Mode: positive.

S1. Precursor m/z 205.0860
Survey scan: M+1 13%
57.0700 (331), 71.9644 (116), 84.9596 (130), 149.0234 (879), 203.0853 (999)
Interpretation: Tentative composition C12H13O3+. RT 184 s. Collision energy 21.

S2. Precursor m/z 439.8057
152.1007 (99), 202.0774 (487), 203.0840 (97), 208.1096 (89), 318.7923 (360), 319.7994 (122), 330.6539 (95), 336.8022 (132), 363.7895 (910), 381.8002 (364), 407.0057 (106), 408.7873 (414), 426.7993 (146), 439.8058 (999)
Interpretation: Reads as inorganic or metal-containing ion. RT 186 s. Collision energy 21.

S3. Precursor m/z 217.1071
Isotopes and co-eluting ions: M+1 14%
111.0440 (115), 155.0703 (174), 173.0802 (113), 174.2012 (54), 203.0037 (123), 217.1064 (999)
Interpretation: Tentative composition C10H17O5+. The call may need more than this one scan. RT 187 s. Collision energy 21.
Annotated peaks: 111.0440 C6H7O2+ | 155.0703 C8H11O3+ (C2H6O2 lost) | 173.0802 C8H13O4+ (C2H4O lost) | 217.1064 precursor
Structure candidates, most likely first: bis(2-hydroxyethyl) hexanedioate, O=C(CCCCC(=O)OCCO)OCCO as [M+H-H2O]+: 0.10 | Lactone G (AA-DEG), O=C1CCCCC(=O)OCCOCCO1 as [M+H]+: 0.10 | 6-[2-(2-hydroxyethoxy)ethoxy]-6-oxohexanoic acid, O=C(O)CCCCC(=O)OCCOCCO as [M+H-H2O]+: 0.07 | not listed: 0.73

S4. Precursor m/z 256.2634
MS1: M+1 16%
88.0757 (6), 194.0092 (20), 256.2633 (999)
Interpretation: Ion formula C16H34NO+; adduct and structure open. A better scan would help confirm this. RT 185 s. Collision energy 21.

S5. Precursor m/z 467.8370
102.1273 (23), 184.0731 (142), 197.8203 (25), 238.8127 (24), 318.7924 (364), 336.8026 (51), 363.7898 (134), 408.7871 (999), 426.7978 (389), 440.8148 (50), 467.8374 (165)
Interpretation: Reads as inorganic or metal-containing ion. The spectrum may be mixed. RT 186 s. Collision energy 21.

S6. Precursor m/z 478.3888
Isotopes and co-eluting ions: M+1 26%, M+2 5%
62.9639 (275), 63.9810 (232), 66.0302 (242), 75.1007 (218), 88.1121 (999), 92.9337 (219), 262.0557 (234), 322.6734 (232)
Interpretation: Tentative composition C29H52NO4+. A better scan would help confirm this. Much of the strong signal is not assigned to this ion. RT 186 s. Collision energy 21.

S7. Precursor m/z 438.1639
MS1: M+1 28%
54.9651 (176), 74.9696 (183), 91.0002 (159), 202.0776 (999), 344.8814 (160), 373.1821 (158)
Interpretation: Candidate ion formulas, none certain: C24H25FN3O2S+ (47% of fragment height). RT 185 s. Collision energy 21.

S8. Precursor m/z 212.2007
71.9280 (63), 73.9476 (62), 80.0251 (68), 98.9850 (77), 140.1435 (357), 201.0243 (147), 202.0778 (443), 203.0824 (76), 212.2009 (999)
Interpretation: Tentative composition C13H26NO+. RT 186 s. Collision energy 21.

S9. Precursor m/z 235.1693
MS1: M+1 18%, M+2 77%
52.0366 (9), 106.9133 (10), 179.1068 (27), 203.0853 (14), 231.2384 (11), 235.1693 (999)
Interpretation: Tentative composition C15H23O2+. RT 185 s. Collision energy 21.

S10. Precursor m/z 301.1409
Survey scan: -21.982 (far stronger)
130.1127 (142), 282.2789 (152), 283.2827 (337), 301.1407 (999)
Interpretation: Ion formula C16H22NaO4+; adduct and structure open. This ion alone may not settle the call. RT 187 s. Collision energy 21.

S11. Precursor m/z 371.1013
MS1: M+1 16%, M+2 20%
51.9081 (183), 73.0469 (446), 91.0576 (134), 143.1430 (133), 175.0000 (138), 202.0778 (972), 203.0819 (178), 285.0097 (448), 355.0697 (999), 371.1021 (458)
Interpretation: Reads as siloxane background ion. RT 186 s. Collision energy 21.

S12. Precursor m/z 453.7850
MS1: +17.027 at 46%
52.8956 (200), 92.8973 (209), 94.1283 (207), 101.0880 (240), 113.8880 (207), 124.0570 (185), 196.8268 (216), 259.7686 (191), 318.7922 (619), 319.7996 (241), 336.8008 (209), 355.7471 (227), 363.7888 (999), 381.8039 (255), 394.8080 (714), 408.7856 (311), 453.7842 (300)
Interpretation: Reads as inorganic or metal-containing ion. RT 187 s. Collision energy 21.

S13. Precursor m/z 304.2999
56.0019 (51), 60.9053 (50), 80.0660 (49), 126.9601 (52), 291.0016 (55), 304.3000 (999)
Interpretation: Tentative composition C21H38N+. RT 184 s. Collision energy 21.

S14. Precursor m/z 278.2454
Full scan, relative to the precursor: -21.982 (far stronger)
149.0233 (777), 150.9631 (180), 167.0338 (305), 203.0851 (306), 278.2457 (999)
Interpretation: Ion formula C16H33NNaO+; adduct and structure open. This ion alone may not settle the call. RT 187 s. Collision energy 21.

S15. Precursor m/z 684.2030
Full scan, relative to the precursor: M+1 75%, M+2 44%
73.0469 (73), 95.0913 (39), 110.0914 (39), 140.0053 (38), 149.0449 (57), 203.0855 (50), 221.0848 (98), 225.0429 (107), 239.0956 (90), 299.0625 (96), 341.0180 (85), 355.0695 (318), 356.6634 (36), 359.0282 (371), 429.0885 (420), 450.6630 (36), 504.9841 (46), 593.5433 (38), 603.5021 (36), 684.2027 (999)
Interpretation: Reads as siloxane background ion. RT 186 s. Collision energy 21.

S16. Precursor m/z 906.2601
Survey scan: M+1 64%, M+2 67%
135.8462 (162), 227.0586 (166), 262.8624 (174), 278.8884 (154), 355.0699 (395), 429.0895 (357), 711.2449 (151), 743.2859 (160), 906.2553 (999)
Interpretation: Reads as siloxane background ion. A better scan would help confirm this. RT 187 s. Collision energy 21.

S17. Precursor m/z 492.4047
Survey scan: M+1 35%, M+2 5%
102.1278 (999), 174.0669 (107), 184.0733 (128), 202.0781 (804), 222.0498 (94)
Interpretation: Tentative composition C30H54NO4+. A better scan would help confirm this. RT 185 s. Collision energy 21.
Annotated peaks: 102.1278 C6H16N+ | 174.0669 C11H10O2+• | 184.0733 C9H12O4+•

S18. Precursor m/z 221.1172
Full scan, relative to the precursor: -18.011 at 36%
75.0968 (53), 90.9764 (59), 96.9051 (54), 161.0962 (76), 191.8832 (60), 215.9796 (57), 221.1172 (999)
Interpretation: Tentative composition C13H17O3+. RT 184 s. Collision energy 21.

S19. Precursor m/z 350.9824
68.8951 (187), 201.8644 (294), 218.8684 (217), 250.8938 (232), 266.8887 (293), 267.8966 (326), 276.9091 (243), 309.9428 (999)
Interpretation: Reads as inorganic or metal-containing ion. RT 187 s. Collision energy 21.

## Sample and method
Source: Homo sapiens; human cytomegalovirus
MS platform: Thermo Orbitrap Exploris 240
Study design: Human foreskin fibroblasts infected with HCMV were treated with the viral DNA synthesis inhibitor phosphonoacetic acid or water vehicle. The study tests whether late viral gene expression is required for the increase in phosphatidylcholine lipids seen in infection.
Treatment: HCMV infection with vehicle (water)
Method: positive mode, reversed phase C18
Strain: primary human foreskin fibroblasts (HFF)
Time: 72 hours post infection
Material: cultured primary fibroblast cells
Data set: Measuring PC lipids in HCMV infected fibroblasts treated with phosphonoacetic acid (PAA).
